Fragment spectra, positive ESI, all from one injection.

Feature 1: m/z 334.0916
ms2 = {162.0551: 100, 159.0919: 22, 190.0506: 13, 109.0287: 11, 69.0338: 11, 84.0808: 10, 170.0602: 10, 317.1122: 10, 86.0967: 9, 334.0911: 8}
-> Formula candidates: C16H16NO7+ (82% of fragment height). Top candidate: [M+H]+ of C16H15NO7. Assuming C16H16NO7+: peaks explained: 190.0506 C10H8NO3+, 170.0602 C11H8NO+, 162.0551 C9H8NO2+, 109.0287 C6H5O2+, 84.0808 C5H10N+, 69.0338 C4H5O+. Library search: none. tR 0.8 min.

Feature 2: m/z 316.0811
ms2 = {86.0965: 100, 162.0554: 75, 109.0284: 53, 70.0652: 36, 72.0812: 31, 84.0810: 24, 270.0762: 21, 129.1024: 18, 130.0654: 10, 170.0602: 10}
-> Tentative composition C16H14NO6+. Estimated probability 0.69. tR 0.9 min.
Peaks:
- 70.0652 C4H8N+
- 109.0284 C6H5O2+
- 130.0654 C9H8N+
- 162.0554 C9H8NO2+
- 170.0602 C11H8NO+
- 270.0762 C15H12NO4+

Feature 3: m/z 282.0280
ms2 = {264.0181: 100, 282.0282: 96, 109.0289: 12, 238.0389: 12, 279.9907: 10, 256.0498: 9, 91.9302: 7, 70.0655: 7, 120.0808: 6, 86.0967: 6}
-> Neutral losses: H2O to 264.0181, CO2 to 238.0389. Formula candidates: C8H12NO8S+ (77% of fragment height). Top candidate: [M+H]+ of C8H11NO8S. Assuming C8H12NO8S+: fragment formulas: 264.0181 C8H10NO7S+, 238.0389 C7H12NO6S+, 109.0289 C6H5O2+, 86.0967 C5H12N+, 70.0655 C4H8N+. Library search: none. tR 1.5 min.

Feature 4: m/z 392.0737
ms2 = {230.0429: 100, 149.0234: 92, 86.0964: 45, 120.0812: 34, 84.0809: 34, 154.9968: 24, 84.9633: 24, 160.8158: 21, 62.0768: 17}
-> Low-mass fragments fit 120.0812 C8H10N+, 86.0964 C5H12N+, 84.0809 C5H10N+. Formula candidates: C19H15NNaO7+ (76% of fragment height). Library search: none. tR 1.6 min.

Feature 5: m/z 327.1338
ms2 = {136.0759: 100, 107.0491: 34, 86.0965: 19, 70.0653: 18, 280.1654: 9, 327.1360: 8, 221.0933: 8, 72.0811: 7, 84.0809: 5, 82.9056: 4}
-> [M+H]+ of C18H18N2O4; probably O=C1NC(Cc2ccc(O)cc2)C(=O)NC1Cc1ccc(O)cc1 or a near isomer. Class: Carboxylic acids and derivatives. Estimated probability 0.78. tR 1.7 min.
Ranked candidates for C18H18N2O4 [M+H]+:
- 78% O=C1NC(Cc2ccc(O)cc2)C(=O)NC1Cc1ccc(O)cc1
- 22% other
Peaks:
- 70.0653 C4H8N+
- 72.0811 C4H10N+
- 84.0809 C5H10N+
- 86.0965 C5H12N+
- 107.0491 C7H7O+
- 136.0759 C8H10NO+
- 221.0933 C11H13N2O3+
- 327.1360 C18H19N2O4+ (precursor)

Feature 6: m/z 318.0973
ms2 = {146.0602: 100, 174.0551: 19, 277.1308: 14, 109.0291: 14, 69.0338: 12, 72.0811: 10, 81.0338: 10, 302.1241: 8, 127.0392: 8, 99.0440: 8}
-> Tentative composition C16H16NO6+. Estimated probability 0.82. tR 1.8 min.
Peaks:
- 69.0338 C4H5O+
- 72.0811 C4H10N+
- 81.0338 C5H5O+
- 99.0440 C5H7O2+
- 109.0291 C6H5O2+
- 127.0392 C6H7O3+
- 146.0602 C9H8NO+
- 174.0551 C10H8NO2+

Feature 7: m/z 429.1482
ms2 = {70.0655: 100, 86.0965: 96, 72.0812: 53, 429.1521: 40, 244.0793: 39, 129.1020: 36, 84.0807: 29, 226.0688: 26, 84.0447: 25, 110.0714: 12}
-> Neutral losses: C8H13NO5 to 226.0688. Low-mass fragments fit 110.0714 C5H8N3+, 86.0965 C5H12N+, 84.0807 C5H10N+, 84.0447 C4H6NO+, 72.0812 C4H10N+, 70.0655 C4H8N+. Formula candidates: C22H25N2O5S+ (81% of fragment height); C16H26N2NaO10+ (84% of fragment height). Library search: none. tR 2.1 min.

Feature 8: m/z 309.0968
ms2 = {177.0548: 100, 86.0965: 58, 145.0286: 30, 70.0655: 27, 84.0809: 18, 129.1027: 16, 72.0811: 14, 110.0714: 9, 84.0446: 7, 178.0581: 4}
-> Neutral losses: C5H8O4 to 177.0548. Low-mass fragments fit 129.1027 C6H13N2O+, 110.0714 C5H8N3+, 86.0965 C5H12N+, 84.0809 C5H10N+, 84.0446 C4H6NO+, 72.0811 C4H10N+, 70.0655 C4H8N+. Formula: undetermined. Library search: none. tR 2.1 min.

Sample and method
Sample origin: Mus musculus
Mass spectrometer: Q Exactive
Sample: method: reverse phase C18, positive ESI, Q Exactive; extract: methanol-water (1:1); material: stomach
Data set: ABX 3D Mouse Plates 1-16
Keywords: 3DMouse
Repository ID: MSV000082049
